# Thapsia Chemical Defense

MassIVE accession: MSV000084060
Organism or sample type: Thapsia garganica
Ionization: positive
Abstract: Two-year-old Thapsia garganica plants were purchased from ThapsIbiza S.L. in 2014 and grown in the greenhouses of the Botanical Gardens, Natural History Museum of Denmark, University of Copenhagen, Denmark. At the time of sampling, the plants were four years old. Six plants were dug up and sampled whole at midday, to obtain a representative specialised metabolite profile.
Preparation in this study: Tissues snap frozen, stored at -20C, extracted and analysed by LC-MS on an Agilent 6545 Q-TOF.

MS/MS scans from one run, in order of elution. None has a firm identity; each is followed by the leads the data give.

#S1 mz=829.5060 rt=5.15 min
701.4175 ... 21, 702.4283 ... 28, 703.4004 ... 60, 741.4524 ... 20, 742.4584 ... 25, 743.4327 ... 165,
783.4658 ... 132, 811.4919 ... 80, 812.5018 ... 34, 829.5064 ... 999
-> Losses from the precursor: H2O to 811.4919, C2H6O to 783.4658. No formula scored well. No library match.

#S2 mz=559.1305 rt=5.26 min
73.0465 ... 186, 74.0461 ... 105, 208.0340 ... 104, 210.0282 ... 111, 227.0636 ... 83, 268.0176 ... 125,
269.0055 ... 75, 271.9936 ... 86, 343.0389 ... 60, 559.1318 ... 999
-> No formula scored well. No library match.

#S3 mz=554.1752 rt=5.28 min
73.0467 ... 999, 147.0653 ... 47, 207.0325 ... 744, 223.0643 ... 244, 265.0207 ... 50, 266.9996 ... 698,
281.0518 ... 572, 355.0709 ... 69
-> Likely siloxane background ion.

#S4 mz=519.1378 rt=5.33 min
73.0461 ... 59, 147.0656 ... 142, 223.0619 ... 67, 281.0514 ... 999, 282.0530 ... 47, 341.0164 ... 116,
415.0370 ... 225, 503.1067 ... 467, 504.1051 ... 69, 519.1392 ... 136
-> Likely siloxane background ion.

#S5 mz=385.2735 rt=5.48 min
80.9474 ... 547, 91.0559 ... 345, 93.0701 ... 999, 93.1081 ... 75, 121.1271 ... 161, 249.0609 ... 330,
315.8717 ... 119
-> Ion formula probably C25H37O3+. Much of the strong signal is not assigned to this ion.

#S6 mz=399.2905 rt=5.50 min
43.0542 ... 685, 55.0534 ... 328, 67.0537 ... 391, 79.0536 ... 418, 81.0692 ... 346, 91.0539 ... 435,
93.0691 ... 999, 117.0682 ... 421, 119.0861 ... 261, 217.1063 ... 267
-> Main product ions: 93.0691 C7H9+, 91.0539 C7H7+, 79.0536 C6H7+, 43.0542 C3H7+. Ion formula probably C26H39O3+.

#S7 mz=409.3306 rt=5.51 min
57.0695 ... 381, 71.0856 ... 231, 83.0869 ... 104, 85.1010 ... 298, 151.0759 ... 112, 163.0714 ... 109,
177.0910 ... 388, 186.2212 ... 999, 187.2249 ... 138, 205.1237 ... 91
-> Fragments with one fitting formula: 85.1010 C6H13+, 71.0856 C5H11+, 57.0695 C4H9+. No formula scored well. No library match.

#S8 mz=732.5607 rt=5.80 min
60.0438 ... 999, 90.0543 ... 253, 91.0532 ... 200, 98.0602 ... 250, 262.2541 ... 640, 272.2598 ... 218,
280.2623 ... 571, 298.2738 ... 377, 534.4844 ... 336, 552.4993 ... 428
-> Losses from the precursor: C6H12O6 to 552.4993. Peaks explained: 280.2623 C18H34NO+, 262.2541 C18H32N+, 60.0438 C2H6NO+. Probably HexCer 34:1;O4, C40H77NO10, as [M+H]+.

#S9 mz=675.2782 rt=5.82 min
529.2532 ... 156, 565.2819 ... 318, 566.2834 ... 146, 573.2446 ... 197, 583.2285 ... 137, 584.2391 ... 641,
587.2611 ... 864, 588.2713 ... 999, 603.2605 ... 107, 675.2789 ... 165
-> C37H40N4NaO7+; most likely C37H40N4O7 as [M+Na]+. No structure assigned. This scan alone may not settle the call.
Ranked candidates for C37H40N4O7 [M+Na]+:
C=Cc1c(C)c2cc3nc(c(C(=O)C(=O)OC)c4[nH]c(cc5nc(cc1[nH]2)C(C)=C5CC)c(C)c4C(=O)OC)C(CCC(=O)OC)C3C (0.25)
C=Cc1c(C)c2cc3nc(c4c5nc(cc6[nH]c(cc1[nH]2)c(C)c6CC)C(C)=C5C(=O)OC4(OC)C(=O)OC)C(CCC(=O)OC)C3C (0.11)
none of these (0.64)

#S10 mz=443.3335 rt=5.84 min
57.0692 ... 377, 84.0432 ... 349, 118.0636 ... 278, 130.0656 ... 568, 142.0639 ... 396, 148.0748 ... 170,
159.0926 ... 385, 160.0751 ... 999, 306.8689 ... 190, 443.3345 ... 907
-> Ion formula probably C23H48NaO6+. This scan alone may not settle the call. Much of the strong signal is not assigned to this ion.

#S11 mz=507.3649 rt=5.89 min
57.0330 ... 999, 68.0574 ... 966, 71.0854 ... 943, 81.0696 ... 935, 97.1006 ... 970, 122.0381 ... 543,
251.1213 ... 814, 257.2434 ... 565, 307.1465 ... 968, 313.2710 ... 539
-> Ion formula probably C28H52NaO6+.

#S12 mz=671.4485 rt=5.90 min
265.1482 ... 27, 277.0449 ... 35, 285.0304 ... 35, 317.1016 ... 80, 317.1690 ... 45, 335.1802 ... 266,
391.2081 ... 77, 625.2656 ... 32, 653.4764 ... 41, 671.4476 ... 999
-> Ion formula probably C38H64NaO8+. This scan alone may not settle the call.

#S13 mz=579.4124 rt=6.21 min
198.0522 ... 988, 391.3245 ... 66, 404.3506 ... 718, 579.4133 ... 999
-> Assigned ions: 404.3506 C26H46NO2+, 198.0522 C5H13NO5P+. Tentatively the lipid PE O-24:2 (C29H56NO7P, [M+NH4]+).

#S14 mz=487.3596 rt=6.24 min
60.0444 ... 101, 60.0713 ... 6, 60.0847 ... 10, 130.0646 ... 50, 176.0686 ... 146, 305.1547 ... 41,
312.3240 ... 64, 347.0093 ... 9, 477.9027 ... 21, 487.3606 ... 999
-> Fragments with one fitting formula: 130.0646 C9H8N+, 60.0444 C2H6NO+. Possible markers: 130.0646 (indole methylene). No formula scored well. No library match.

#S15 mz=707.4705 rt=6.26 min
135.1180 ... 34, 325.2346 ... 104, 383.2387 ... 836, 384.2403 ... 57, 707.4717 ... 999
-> Ion formula probably C38H68NaO10+. This ion alone may not settle the call.
